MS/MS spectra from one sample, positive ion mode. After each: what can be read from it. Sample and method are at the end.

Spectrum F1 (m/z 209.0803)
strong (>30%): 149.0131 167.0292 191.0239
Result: Tentative composition C11H13O4+. A better scan would help confirm this. Much of the strong signal is not assigned to this ion. tR 509 s.

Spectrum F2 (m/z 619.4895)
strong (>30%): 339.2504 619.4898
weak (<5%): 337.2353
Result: Tentative composition C36H68NaO6+. A better scan would help confirm this. tR 517 s.

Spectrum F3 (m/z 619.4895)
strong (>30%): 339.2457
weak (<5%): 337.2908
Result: Tentative composition C36H68NaO6+. A better scan would help confirm this. Much of the strong signal is not assigned to this ion. tR 517 s.

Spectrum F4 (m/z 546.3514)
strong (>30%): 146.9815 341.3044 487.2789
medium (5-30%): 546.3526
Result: Fragments: 487.2789 C23H45NaO7P+, 341.3044 C21H41O3+, 146.9815 C2H5NaO4P+. Probably LPC 18:0, C26H54NO7P, as [M+Na]+. tR 519 s.

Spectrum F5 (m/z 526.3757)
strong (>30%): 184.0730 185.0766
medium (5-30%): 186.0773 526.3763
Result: Ion formula C26H55NO7P+; adduct and structure open. Class: Glycerophospholipids. The selected precursor is its M+2 isotope peak. tR 521 s.

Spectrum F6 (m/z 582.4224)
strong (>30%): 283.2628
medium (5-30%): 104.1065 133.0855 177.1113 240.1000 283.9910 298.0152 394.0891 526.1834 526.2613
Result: Small ions: 133.0855 C6H13O3+, 104.1065 C5H14NO+. tR 524 s.

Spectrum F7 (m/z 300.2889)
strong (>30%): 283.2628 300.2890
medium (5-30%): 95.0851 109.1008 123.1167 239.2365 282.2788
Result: Fragment formulas: 283.2628 C18H35O2+, 282.2788 C18H36NO+, 239.2365 C16H31O+, 95.0851 C7H11+. [M+H]+ of C18H37NO2; probably Palmitoylethanolamide, CCCCCCCCCCCCCCCC(=O)NCCO or a near isomer. tR 526 s.
Ranked candidates for C18H37NO2 [M+H]+: 0.74 Palmitoylethanolamide, CCCCCCCCCCCCCCCC(=O)NCCO | 0.04 2-aminoethyl hexadecanoate, CCCCCCCCCCCCCCCC(=O)OCCN | 0.22 none of these

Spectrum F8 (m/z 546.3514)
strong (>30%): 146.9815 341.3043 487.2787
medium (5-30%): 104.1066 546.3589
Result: Main product ions: 487.2787 C23H45NaO7P+, 341.3043 C21H41O3+, 146.9815 C2H5NaO4P+. A weak lead: LPC 18:0, C26H54NO7P, [M+Na]+. tR 530 s.

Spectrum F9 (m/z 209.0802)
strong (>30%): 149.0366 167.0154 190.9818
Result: Tentative composition C11H13O4+. A better scan would help confirm this. Much of the strong signal is not assigned to this ion. tR 533 s.

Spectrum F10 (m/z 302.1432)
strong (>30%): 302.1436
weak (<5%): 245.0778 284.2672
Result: Tentative composition C16H22NaO4+. The selected precursor is its M+1 isotope peak. tR 534 s.

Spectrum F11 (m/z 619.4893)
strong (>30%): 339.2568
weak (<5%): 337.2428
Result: Tentative composition C36H68NaO6+. A better scan would help confirm this. Much of the strong signal is not assigned to this ion. tR 535 s.

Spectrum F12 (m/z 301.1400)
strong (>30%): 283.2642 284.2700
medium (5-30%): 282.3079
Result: Ion formula C16H22NaO4+; adduct and structure open. A better scan would help confirm this. Much of the strong signal is not assigned to this ion. tR 537 s.

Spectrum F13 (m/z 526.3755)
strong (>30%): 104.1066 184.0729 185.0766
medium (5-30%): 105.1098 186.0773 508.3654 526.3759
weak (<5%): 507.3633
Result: Ion formula C26H55NO7P+; adduct and structure open. The selected precursor is its M+2 isotope peak. tR 539 s.

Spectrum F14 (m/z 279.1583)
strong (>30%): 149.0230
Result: [M+H]+ of C16H22O4; a weak lead is Dibutyl phthalate, CCCCOC(=O)c1ccccc1C(=O)OCCCC or something close to it. tR 540 s.
Ranked candidates for C16H22O4 [M+H]+: 0.52 Dibutyl phthalate, CCCCOC(=O)c1ccccc1C(=O)OCCCC | 0.07 Diisobutyl phthalate, CC(C)COC(=O)c1ccccc1C(=O)OCC(C)C | 0.05 MEHP, CCCCC(CC)COC(=O)c1ccccc1C(=O)O | 0.36 none of these

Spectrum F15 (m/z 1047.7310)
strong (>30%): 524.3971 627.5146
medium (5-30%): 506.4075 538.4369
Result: Tentative composition C52H109N2O14P2+. This ion alone may not settle the call. Much of the strong signal is not assigned to this ion. tR 542 s.

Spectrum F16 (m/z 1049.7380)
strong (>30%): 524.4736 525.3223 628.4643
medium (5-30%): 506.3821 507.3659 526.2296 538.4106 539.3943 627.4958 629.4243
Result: Ion formula C52H109N2O14P2+; adduct and structure open. The selected precursor is its M+2 isotope peak. tR 543 s.

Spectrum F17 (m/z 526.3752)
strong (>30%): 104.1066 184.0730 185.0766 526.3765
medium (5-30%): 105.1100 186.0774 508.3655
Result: Ion formula C26H55NO7P+; adduct and structure open. The selected precursor is its M+2 isotope peak. tR 550 s.

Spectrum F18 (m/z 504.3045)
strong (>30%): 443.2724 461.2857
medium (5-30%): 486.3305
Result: Ion formula C23H48NNaO7P+; adduct and structure open. A better scan would help confirm this. Much of the strong signal is not assigned to this ion. tR 560 s.

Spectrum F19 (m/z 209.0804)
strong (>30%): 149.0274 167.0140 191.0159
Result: Tentative composition C11H13O4+. A better scan would help confirm this. Much of the strong signal is not assigned to this ion. tR 585 s.

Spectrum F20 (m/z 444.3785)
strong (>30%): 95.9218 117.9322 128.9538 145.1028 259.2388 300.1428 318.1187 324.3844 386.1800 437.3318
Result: Reads as siloxane background ion. A better scan would help confirm this. tR 585 s.

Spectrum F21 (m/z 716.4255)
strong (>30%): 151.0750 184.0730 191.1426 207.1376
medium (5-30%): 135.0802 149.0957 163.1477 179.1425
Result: Ranked ion formulas (unconfirmed): C40H63NO8P+ (88% of fragment height). Small ions: 163.1477 C12H19+, 149.0957 C10H13O+, 135.0802 C9H11O+. tR 593 s.

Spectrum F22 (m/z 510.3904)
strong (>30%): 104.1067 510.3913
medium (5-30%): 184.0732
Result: Probably LPC O-18:0, C26H56NO6P, as [M+H]+. tR 597 s.

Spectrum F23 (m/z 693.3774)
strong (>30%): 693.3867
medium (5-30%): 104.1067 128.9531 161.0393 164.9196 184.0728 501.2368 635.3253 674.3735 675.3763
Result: Small ions: 104.1067 C5H14NO+. tR 614 s.

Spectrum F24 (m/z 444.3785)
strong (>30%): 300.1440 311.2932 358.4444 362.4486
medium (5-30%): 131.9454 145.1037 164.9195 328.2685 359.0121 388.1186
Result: Reads as siloxane background ion. A better scan would help confirm this. tR 615 s.

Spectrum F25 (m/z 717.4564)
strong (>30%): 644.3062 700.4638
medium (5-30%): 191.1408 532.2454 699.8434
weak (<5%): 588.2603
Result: Tentative composition C42H61N4O6+. A better scan would help confirm this. Much of the strong signal is not assigned to this ion. tR 626 s.

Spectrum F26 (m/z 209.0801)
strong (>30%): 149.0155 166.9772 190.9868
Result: Tentative composition C11H13O4+. Much of the strong signal is not assigned to this ion. tR 629 s.

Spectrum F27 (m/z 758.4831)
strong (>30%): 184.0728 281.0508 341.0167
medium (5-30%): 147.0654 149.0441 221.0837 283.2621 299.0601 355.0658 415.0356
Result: Small ions: 149.0441 C5H9O5+. tR 635 s.

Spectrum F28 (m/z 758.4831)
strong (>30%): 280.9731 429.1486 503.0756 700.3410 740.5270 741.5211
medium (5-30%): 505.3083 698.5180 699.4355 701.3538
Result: Tentative composition C44H64N5O6+. This ion alone may not settle the call. tR 636 s.

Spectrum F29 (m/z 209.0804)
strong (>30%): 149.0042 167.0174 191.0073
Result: Tentative composition C11H13O4+. A better scan would help confirm this. Much of the strong signal is not assigned to this ion. tR 646 s.

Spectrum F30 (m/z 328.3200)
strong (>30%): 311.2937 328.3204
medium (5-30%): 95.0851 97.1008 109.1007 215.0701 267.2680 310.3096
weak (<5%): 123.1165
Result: Fragment formulas: 311.2937 C20H39O2+, 310.3096 C20H40NO+, 95.0851 C7H11+. [M+H]+ of C20H41NO2; probably NAE 18:0, CCCCCCCCCCCCCCCCCC(=O)NCCO or a near isomer. tR 653 s.
Ranked candidates for C20H41NO2 [M+H]+: 0.70 NAE 18:0, CCCCCCCCCCCCCCCCCC(=O)NCCO | 0.30 none of these

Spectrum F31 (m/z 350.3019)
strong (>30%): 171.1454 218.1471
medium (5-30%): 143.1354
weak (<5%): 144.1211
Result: Ion formula C20H41NNaO2+; adduct and structure open. This ion alone may not settle the call. tR 655 s.

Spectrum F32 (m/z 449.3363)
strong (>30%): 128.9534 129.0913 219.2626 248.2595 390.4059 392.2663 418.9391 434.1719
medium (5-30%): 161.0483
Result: Tentative composition C26H45N2O4+. A better scan would help confirm this. tR 663 s.

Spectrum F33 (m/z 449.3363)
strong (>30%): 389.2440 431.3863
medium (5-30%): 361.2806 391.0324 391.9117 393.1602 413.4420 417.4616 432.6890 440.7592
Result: Tentative composition C26H45N2O4+. A better scan would help confirm this. Much of the strong signal is not assigned to this ion. tR 664 s.

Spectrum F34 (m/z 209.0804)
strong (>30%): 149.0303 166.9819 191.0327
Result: Tentative composition C11H13O4+. A better scan would help confirm this. Much of the strong signal is not assigned to this ion. tR 668 s.

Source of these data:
Species: Homo sapiens
Mass spectrometer: LTQ Velos ETD
Study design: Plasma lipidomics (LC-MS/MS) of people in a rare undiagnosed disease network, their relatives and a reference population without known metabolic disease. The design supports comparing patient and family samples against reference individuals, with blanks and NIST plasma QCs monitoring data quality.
Method: LC-MS/MS lipidomics positive mode
Clinical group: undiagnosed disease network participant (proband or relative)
Material: blood plasma
Dataset: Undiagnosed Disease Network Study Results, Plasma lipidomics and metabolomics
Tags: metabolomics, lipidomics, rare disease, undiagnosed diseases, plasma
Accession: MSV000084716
